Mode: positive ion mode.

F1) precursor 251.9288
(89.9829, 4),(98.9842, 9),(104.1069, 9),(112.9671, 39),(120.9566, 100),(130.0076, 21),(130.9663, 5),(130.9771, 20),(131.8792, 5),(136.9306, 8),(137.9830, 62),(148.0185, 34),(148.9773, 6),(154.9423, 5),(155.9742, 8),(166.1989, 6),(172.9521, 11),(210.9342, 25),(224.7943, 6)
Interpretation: Reads as inorganic or metal-containing ion. Estimated probability 0.65. Elutes at 14 s.

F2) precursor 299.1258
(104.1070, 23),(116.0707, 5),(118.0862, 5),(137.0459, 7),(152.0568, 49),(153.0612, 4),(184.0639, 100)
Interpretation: Fragments with one fitting formula: 116.0707 C5H10NO2+, 104.1070 C5H14NO+. Commonly read as 104.1070 (choline), though other structures fit. No formula scored well. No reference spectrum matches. Elutes at 17 s.

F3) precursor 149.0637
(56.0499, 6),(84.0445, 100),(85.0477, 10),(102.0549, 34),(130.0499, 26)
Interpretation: [M+H]+ of C5H9NO4, probably glutamic acid, NC(CCC(=O)O)C(=O)O. What was isolated is the M+1 isotope of that ion. Estimated probability 0.87. Elutes at 17 s.

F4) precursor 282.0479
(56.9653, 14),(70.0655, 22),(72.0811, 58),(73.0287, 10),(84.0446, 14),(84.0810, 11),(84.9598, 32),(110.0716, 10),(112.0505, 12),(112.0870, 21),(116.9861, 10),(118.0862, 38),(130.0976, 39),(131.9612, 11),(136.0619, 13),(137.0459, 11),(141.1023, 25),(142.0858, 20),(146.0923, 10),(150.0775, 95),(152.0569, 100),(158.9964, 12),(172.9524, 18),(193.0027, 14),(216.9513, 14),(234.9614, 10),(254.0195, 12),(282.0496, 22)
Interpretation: Fragments with one fitting formula: 146.0923 C5H12N3O2+, 118.0862 C5H12NO2+, 112.0870 C5H10N3+, 112.0505 C4H6N3O+, 84.0446 C4H6NO+, 73.0287 C3H5O2+, 72.0811 C4H10N+, 70.0655 C4H8N+. Commonly read as 70.0655 (proline immonium), though other structures fit. Candidate ion formulas, none certain: C10H12N5OS2+ 0.34. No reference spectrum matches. Elutes at 20 s.

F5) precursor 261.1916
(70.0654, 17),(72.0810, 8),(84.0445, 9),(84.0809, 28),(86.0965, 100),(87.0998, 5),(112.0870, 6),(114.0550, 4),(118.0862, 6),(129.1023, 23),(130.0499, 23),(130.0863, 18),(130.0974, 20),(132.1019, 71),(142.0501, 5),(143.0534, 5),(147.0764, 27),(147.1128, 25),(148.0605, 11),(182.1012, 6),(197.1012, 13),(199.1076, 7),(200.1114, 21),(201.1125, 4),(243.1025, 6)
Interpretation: Tentative composition C11H25N4O3+. Class: Carboxylic acids and derivatives. Estimated probability 0.80. Elutes at 20 s.
Peak formulas, by exact mass: 147.0764 C5H11N2O3+ | 142.0501 C6H8NO3+ | 132.1019 C6H14NO2+ | 130.0974 C5H12N3O+ | 130.0863 C6H12NO2+ | 130.0499 C5H8NO3+ | 129.1023 C6H13N2O+ | 118.0862 C5H12NO2+ | 114.0550 C5H8NO2+ | 112.0870 C5H10N3+ | 86.0965 C5H12N+ | 84.0809 C5H10N+ | 84.0445 C4H6NO+ | 72.0810 C4H10N+ | 70.0654 C4H8N+

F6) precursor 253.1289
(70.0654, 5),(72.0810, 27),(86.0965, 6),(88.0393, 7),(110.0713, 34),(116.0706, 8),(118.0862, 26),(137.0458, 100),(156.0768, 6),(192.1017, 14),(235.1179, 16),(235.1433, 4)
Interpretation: Tentatively Histidylproline, NC(Cc1c[nH]cn1)C(=O)N1CCCC1C(=O)O or a related isomer (C11H16N4O3, [M+H]+). Class: Carboxylic acids and derivatives. Estimated probability 0.58. Elutes at 20 s.
Peak formulas, by exact mass: 235.1179 C11H15N4O2+ (loss of H2O) | 156.0768 C6H10N3O2+ (loss of C5H7NO) | 137.0458 C5H5N4O+ | 118.0862 C5H12NO2+ | 116.0706 C5H10NO2+ | 110.0713 C5H8N3+ | 88.0393 C3H6NO2+ | 86.0965 C5H12N+ | 72.0810 C4H10N+ | 70.0654 C4H8N+
Structure candidates for C11H16N4O3 [M+H]+, most likely first: Histidylproline, NC(Cc1c[nH]cn1)C(=O)N1CCCC1C(=O)O (0.58) | none of these (0.42)

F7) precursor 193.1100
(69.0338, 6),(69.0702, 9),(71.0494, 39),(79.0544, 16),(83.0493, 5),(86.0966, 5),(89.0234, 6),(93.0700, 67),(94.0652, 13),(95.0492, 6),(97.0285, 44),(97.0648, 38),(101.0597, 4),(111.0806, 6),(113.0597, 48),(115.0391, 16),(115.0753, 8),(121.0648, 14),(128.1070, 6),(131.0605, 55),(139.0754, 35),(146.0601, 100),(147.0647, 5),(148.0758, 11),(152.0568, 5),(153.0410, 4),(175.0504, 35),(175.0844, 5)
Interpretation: Fragments with one fitting formula: 131.0605 C8H7N2+, 94.0652 C6H8N+, 71.0494 C4H7O+, 69.0702 C5H9+. No formula scored well. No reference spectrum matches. Elutes at 25 s.

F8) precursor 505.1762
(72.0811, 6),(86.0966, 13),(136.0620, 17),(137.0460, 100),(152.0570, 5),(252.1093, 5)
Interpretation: Fragments with one fitting formula: 86.0966 C5H12N+, 72.0811 C4H10N+. No formula scored well. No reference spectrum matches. Elutes at 26 s.

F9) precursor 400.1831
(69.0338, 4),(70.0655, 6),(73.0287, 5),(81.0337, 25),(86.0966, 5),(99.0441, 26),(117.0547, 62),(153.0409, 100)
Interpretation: Fragments with one fitting formula: 117.0547 C5H9O3+, 81.0337 C5H5O+, 70.0655 C4H8N+. No formula scored well. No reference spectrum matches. Elutes at 26 s.

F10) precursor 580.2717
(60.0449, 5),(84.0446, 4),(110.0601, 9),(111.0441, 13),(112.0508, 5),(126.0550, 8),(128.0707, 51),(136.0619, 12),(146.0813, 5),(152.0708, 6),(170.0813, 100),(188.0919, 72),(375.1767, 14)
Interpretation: Tentatively CC(=O)NC1C(C)OC(OC2C(O)C(OC3C(O)C(O)OC(C)C3NC(C)=O)OC(C)C2NC(C)=O)C(O)C1O or a related isomer (C24H41N3O13, [M+H]+). Class: Organooxygen compounds. Estimated probability 0.50. Elutes at 29 s.
Peak formulas, by exact mass: 375.1767 C16H27N2O8+ | 188.0919 C8H14NO4+ | 170.0813 C8H12NO3+ | 152.0708 C8H10NO2+ | 146.0813 C6H12NO3+ | 128.0707 C6H10NO2+ | 126.0550 C6H8NO2+ | 112.0508 C4H6N3O+ | 111.0441 C6H7O2+ | 110.0601 C6H8NO+ | 84.0446 C4H6NO+ | 60.0449 C2H6NO+
Structure candidates for C24H41N3O13 [M+H]+, most likely first: CC(=O)NC1C(C)OC(OC2C(O)C(OC3C(O)C(O)OC(C)C3NC(C)=O)OC(C)C2NC(C)=O)C(O)C1O (0.08) | CC(=O)NC1C(OC2C(O)C(C)OC(OC3C(O)C(C)OC(O)C3NC(C)=O)C2NC(C)=O)OC(C)C(O)C1O (in silico) (0.03) | none of these (0.89)

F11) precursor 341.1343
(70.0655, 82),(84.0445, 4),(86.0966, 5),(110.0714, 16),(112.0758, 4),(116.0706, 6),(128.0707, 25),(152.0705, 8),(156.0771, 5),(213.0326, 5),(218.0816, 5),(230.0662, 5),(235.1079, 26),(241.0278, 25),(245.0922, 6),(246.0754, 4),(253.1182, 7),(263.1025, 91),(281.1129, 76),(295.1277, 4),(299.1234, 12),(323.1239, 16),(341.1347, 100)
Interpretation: Ion C15H21N2O7+, likely [M+H]+ of C15H20N2O7; structure open. Class: Carboxylic acids and derivatives. Estimated probability 0.70. Elutes at 35 s.
Peak formulas, by exact mass: 341.1347 C15H21N2O7+ precursor | 323.1239 C15H19N2O6+ (loss of H2O) | 299.1234 C13H19N2O6+ (loss of C2H2O) | 295.1277 C14H19N2O5+ (loss of CH2O2) | 281.1129 C13H17N2O5+ (loss of C2H4O2) | 263.1025 C13H15N2O4+ (loss of C2H6O3) | 253.1182 C12H17N2O4+ (loss of C3H4O3) | 246.0754 C13H12NO4+ (loss of C2H9NO3) | 245.0922 C13H13N2O3+ (loss of C2H8O4) | 235.1079 C12H15N2O3+ | 230.0662 C9H12NO6+ | 218.0816 C12H12NO3+ | 152.0705 C8H10NO2+ | 128.0707 C6H10NO2+ | 116.0706 C5H10NO2+ | 86.0966 C5H12N+ | 84.0445 C4H6NO+ | 70.0655 C4H8N+

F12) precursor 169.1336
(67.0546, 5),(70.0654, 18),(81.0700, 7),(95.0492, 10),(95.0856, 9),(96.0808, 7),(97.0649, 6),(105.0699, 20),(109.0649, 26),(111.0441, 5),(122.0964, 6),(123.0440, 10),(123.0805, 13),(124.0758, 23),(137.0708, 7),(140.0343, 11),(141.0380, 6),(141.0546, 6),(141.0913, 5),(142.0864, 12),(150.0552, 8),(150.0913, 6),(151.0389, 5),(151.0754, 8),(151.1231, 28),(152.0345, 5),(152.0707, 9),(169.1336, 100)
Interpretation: Ion C9H17N2O+, likely [M+H]+ of C9H16N2O; structure open. Estimated probability 0.80. Elutes at 37 s.
Peak formulas, by exact mass: 169.1336 C9H17N2O+ precursor | 151.1231 C9H15N2+ (loss of H2O) | 124.0758 C7H10NO+ (loss of C2H7N) | 123.0805 C8H11O+ (loss of CH6N2) | 122.0964 C8H12N+ (loss of CH5NO) | 109.0649 C7H9O+ (loss of C2H8N2) | 105.0699 C8H9+ (loss of CH8N2O) | 97.0649 C6H9O+ (loss of C3H8N2) | 96.0808 C6H10N+ (loss of C3H7NO) | 95.0856 C7H11+ (loss of C2H6N2O) | 95.0492 C6H7O+ (loss of C3H10N2) | 81.0700 C6H9+ (loss of C3H8N2O) | 70.0654 C4H8N+ (loss of C5H9NO) | 67.0546 C5H7+
Structure candidates for C9H16N2O [M+H]+, most likely first: N-[4-(dimethylamino)but-2-ynyl]-N-methylacetamide, CC(=O)N(C)CC#CCN(C)C (0.06) | 3-(ethylhydrazinylidene)cycloheptan-1-one, CCNN=C1CCCCC(=O)C1 (0.05) | none of these (0.89)

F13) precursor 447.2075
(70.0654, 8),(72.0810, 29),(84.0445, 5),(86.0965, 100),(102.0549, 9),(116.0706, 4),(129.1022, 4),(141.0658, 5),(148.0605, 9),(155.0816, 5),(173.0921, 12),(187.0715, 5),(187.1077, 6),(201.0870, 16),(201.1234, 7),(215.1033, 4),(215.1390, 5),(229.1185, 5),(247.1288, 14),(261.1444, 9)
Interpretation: Ion C18H31N4O9+, likely [M+H]+ of C18H30N4O9; structure open. Estimated probability 0.88. Elutes at 38 s.
Peak formulas, by exact mass: 261.1444 C11H21N2O5+ | 247.1288 C10H19N2O5+ | 229.1185 C10H17N2O4+ | 215.1390 C10H19N2O3+ | 215.1033 C9H15N2O4+ | 201.1234 C9H17N2O3+ | 201.0870 C8H13N2O4+ | 187.1077 C8H15N2O3+ | 187.0715 C7H11N2O4+ | 173.0921 C7H13N2O3+ | 155.0816 C7H11N2O2+ | 148.0605 C5H10NO4+ | 141.0658 C6H9N2O2+ | 129.1022 C6H13N2O+ | 116.0706 C5H10NO2+ | 102.0549 C4H8NO2+ | 86.0965 C5H12N+ | 84.0445 C4H6NO+ | 72.0810 C4H10N+ | 70.0654 C4H8N+

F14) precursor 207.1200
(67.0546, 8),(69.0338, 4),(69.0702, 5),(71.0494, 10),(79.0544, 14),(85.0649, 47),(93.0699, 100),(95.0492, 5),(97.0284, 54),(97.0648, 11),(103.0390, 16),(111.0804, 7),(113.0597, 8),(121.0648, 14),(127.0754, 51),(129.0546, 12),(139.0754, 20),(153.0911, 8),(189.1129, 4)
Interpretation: Fragments with one fitting formula: 93.0699 C7H9+, 79.0544 C6H7+, 69.0702 C5H9+, 67.0546 C5H7+. No formula scored well. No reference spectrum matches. Elutes at 49 s.

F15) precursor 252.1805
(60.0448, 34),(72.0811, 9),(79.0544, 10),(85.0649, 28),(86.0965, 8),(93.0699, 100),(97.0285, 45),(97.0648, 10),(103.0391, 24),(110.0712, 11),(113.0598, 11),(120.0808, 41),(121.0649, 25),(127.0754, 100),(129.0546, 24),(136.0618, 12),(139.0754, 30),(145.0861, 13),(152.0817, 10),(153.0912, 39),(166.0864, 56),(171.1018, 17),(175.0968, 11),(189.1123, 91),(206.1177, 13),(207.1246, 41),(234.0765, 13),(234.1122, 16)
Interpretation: Fragments with one fitting formula: 152.0817 C7H10N3O+, 110.0712 C5H8N3+, 86.0965 C5H12N+, 72.0811 C4H10N+, 60.0448 C2H6NO+. Candidate ion formulas, none certain: C11H26NO5+ 0.47. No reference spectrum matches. Elutes at 50 s.

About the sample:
Source given for the study: environmental samples
Instrument: Q Exactive
Preparation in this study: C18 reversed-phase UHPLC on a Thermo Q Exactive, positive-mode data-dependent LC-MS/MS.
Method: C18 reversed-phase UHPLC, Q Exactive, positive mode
Dataset: EMP 500 Metabolomics
